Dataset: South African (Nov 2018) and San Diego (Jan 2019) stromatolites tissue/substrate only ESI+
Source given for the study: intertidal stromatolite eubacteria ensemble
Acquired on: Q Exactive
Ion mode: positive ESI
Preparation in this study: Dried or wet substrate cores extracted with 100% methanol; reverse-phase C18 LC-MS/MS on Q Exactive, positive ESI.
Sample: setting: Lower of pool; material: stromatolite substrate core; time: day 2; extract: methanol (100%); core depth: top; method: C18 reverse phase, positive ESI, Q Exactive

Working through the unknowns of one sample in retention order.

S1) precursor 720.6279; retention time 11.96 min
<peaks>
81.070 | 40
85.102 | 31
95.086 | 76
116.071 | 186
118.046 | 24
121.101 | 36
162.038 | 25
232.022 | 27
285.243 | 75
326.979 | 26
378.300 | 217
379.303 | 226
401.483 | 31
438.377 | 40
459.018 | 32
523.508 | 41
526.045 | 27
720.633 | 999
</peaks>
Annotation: Small ions: 121.101 C9H13+, 116.071 C5H10NO2+, 95.086 C7H11+, 85.102 C6H13+, 81.070 C6H9+. No formula scored well. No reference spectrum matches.

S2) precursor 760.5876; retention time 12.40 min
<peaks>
81.070 | 236 C6H9+
93.070 | 96 C7H9+
95.086 | 194 C7H11+
105.070 | 57 C8H9+
107.086 | 134 C8H11+
109.101 | 157 C8H13+
119.086 | 68 C9H11+
121.101 | 134 C9H13+
123.117 | 89 C9H15+
133.101 | 76 C10H13+
135.117 | 119 C10H15+
147.117 | 85 C11H15+
149.133 | 77 C11H17+
151.075 | 95 C9H11O2+
159.117 | 56 C12H15+
161.133 | 62 C12H17+
197.081 | 999 C10H13O4+
237.113 | 63 C13H17O4+
</peaks>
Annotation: Tentative composition C49H78NO5+. This spectrum alone may not be enough to confirm it. (p = 0.56)

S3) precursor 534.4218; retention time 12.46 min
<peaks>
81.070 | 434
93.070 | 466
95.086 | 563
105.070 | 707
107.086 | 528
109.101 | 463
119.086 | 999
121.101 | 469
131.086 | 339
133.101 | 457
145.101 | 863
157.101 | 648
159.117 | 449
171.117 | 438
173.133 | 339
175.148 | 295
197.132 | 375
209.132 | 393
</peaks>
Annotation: Small ions: 173.133 C13H17+, 171.117 C13H15+, 159.117 C12H15+, 157.101 C12H13+, 145.101 C11H13+, 133.101 C10H13+, 131.086 C10H11+, 121.101 C9H13+, 119.086 C9H11+, 109.101 C8H13+, 107.086 C8H11+, 105.070 C8H9+, 95.086 C7H11+, 93.070 C7H9+, 81.070 C6H9+. No formula scored well. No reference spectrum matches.

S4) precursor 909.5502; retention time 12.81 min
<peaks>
511.249 | 25
514.234 | 165
537.227 | 186
555.235 | 85 C33H32N4NaO3+
556.242 | 52 C30H35N3NaO6+
557.253 | 999
573.247 | 32
581.217 | 53 C34H30N4NaO4+
587.264 | 41
588.269 | 46
601.243 | 227
613.247 | 32
631.253 | 116
632.259 | 53
633.268 | 204
909.549 | 337 C55H74N4NaO6+ (precursor)
</peaks>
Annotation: Tentative composition C55H74N4NaO6+. A better scan would help confirm this. (p = 0.73)

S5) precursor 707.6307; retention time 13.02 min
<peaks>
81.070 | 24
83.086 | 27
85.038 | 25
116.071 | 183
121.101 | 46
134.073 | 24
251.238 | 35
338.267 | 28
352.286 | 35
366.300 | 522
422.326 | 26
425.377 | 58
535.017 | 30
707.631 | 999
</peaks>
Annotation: Small ions: 121.101 C9H13+, 116.071 C5H10NO2+, 83.086 C6H11+. No formula scored well. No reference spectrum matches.

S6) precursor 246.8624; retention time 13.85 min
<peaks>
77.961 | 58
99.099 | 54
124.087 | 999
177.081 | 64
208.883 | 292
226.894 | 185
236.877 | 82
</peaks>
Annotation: Reads as inorganic or metal-containing ion. (p = 0.80)
